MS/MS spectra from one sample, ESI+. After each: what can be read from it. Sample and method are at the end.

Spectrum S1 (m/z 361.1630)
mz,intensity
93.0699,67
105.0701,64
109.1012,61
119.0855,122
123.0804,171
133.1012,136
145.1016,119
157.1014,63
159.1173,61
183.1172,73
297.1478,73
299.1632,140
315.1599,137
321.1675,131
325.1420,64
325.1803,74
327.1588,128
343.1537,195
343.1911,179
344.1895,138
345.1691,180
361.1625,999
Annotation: By mass alone: 159.1173 C12H15+, 157.1014 C12H13+, 145.1016 C11H13+, 133.1012 C10H13+, 119.0855 C9H11+, 109.1012 C8H13+, 105.0701 C8H9+, 93.0699 C7H9+. No formula scored well. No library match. Observed at 448 s.

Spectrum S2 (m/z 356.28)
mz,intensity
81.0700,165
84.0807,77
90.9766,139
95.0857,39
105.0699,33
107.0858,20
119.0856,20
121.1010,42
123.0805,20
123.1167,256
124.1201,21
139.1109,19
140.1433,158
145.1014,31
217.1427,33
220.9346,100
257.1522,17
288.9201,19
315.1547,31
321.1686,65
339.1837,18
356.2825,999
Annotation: By mass alone: 145.1014 C11H13+, 140.1433 C9H18N+, 123.1167 C9H15+, 121.1010 C9H13+, 119.0856 C9H11+, 107.0858 C8H11+, 105.0699 C8H9+, 95.0857 C7H11+, 84.0807 C5H10N+, 81.0700 C6H9+. No formula scored well. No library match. Observed at 453 s.

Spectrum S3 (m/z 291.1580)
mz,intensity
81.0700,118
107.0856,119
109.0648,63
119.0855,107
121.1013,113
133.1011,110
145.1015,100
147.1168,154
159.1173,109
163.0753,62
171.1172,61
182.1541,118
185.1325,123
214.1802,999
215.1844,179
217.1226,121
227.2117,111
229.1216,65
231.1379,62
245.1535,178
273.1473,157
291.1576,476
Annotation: By mass alone: 171.1172 C13H15+, 159.1173 C12H15+, 147.1168 C11H15+, 145.1015 C11H13+, 133.1011 C10H13+, 121.1013 C9H13+, 119.0855 C9H11+, 107.0856 C8H11+, 81.0700 C6H9+. No formula scored well. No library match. Observed at 457 s.

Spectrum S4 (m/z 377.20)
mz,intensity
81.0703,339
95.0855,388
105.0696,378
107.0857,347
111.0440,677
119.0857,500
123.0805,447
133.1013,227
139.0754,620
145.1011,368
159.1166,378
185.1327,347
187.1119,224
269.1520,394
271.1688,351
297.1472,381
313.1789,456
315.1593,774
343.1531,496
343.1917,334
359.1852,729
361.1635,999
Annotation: By mass alone: 159.1166 C12H15+, 145.1011 C11H13+, 133.1013 C10H13+, 119.0857 C9H11+, 107.0857 C8H11+, 105.0696 C8H9+, 95.0855 C7H11+, 81.0703 C6H9+. No formula scored well. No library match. Observed at 448 s.

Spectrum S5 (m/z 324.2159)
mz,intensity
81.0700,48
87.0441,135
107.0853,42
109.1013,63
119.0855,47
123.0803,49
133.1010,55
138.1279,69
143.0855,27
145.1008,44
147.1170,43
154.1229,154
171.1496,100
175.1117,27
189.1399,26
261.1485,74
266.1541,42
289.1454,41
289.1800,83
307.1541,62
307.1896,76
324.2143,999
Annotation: By mass alone: 171.1496 C9H19N2O+, 154.1229 C9H16NO+, 147.1170 C11H15+, 145.1008 C11H13+, 138.1279 C9H16N+, 133.1010 C10H13+, 119.0855 C9H11+, 109.1013 C8H13+, 107.0853 C8H11+, 87.0441 C4H7O2+, 81.0700 C6H9+. No formula scored well. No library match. Observed at 462 s.

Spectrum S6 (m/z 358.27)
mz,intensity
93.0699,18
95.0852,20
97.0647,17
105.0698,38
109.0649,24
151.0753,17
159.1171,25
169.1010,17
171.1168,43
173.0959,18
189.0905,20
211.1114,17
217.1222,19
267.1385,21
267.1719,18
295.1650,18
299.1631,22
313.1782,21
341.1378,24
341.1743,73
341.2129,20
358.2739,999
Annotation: By mass alone: 105.0698 C8H9+, 95.0852 C7H11+, 93.0699 C7H9+. No formula scored well. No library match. Observed at 459 s.

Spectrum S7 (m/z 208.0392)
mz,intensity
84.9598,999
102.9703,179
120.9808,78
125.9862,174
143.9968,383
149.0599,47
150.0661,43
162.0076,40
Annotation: Likely calcium adduct ion: CaC7H10N3O2+. Observed at 452 s.

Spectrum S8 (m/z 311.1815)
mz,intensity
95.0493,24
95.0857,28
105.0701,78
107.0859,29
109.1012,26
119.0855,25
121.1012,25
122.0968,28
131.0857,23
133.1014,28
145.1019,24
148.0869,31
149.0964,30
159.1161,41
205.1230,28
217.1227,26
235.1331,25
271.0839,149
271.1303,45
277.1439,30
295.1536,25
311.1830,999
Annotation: By mass alone: 159.1161 C12H15+, 133.1014 C10H13+, 131.0857 C10H11+, 121.1012 C9H13+, 119.0855 C9H11+, 109.1012 C8H13+, 107.0859 C8H11+, 105.0701 C8H9+, 95.0857 C7H11+. No formula scored well. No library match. Observed at 457 s.

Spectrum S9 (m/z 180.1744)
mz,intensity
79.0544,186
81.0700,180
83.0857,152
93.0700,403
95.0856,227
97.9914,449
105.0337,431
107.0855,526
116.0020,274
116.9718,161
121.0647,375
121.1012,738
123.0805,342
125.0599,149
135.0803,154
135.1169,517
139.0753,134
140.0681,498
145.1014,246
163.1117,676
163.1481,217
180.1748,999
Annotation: By mass alone: 163.1481 C12H19+, 135.1169 C10H15+, 121.1012 C9H13+, 107.0855 C8H11+, 95.0856 C7H11+, 93.0700 C7H9+, 83.0857 C6H11+, 81.0700 C6H9+, 79.0544 C6H7+. No formula scored well. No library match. Observed at 446 s.

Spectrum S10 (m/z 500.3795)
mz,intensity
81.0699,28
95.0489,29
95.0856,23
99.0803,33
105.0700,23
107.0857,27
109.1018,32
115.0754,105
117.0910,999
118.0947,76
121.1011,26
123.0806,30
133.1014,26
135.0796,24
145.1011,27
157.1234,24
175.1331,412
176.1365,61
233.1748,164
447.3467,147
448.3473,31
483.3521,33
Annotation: No formula scored well. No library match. Observed at 456 s.

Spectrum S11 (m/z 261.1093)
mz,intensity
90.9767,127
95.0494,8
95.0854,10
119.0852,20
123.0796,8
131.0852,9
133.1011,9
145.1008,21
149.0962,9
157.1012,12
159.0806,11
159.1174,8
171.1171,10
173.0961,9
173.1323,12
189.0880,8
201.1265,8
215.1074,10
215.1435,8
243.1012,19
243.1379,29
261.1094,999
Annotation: By mass alone: 159.1174 C12H15+, 145.1008 C11H13+, 133.1011 C10H13+, 131.0852 C10H11+, 119.0852 C9H11+, 95.0854 C7H11+, 95.0494 C6H7O+. No formula scored well. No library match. Observed at 453 s.

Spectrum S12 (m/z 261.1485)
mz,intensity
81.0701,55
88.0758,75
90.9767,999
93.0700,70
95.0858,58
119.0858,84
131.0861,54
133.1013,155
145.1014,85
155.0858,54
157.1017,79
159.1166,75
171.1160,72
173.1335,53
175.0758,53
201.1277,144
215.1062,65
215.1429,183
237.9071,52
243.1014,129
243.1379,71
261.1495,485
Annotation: By mass alone: 173.1335 C13H17+, 159.1166 C12H15+, 157.1017 C12H13+, 155.0858 C12H11+, 145.1014 C11H13+, 133.1013 C10H13+, 131.0861 C10H11+, 119.0858 C9H11+, 95.0858 C7H11+, 93.0700 C7H9+, 88.0758 C4H10NO+, 81.0701 C6H9+. No formula scored well. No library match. Observed at 461 s.

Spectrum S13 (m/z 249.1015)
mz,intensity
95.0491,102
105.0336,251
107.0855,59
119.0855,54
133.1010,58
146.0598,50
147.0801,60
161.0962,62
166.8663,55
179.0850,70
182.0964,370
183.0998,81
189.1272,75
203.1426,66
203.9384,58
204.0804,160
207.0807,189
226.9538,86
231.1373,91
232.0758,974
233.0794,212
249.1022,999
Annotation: By mass alone: 133.1010 C10H13+, 119.0855 C9H11+, 107.0855 C8H11+. No formula scored well. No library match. Observed at 459 s.

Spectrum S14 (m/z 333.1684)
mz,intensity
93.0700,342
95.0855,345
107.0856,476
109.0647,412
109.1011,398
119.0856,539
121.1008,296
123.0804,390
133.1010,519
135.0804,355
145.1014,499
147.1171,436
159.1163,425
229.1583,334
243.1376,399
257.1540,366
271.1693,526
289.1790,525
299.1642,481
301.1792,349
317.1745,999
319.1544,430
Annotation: By mass alone: 159.1163 C12H15+, 147.1171 C11H15+, 145.1014 C11H13+, 133.1010 C10H13+, 121.1008 C9H13+, 119.0856 C9H11+, 109.1011 C8H13+, 107.0856 C8H11+, 95.0855 C7H11+, 93.0700 C7H9+. No formula scored well. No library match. Observed at 449 s.

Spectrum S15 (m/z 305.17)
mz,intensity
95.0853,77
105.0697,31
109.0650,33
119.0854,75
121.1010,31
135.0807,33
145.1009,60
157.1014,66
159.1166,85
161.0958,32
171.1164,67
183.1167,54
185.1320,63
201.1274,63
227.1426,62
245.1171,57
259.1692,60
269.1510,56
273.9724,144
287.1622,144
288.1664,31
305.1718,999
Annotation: By mass alone: 157.1014 C12H13+, 135.0807 C9H11O+, 119.0854 C9H11+, 105.0697 C8H9+, 95.0853 C7H11+. No formula scored well. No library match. Observed at 460 s.

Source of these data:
Source given for the study: environmental samples
Instrument: Q Exactive
Preparation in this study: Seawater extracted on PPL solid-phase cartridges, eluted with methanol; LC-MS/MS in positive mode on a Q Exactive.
Material: seawater dissolved organic matter
Method: positive mode
Extract: PPL solid-phase extraction
Study: Marine DOM Hawaii K-Bay Survey
MassIVE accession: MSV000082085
